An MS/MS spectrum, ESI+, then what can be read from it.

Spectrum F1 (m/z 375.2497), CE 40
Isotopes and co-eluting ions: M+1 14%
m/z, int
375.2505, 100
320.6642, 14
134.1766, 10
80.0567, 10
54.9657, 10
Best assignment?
Composition C21H36NaO4+; not identified further. Another ion of the same compound would help confirm this. tR 14.5 min.

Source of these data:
Organism or sample type: Canis lupus familiaris
MS platform: Thermo Q Exactive Orbitrap
Sample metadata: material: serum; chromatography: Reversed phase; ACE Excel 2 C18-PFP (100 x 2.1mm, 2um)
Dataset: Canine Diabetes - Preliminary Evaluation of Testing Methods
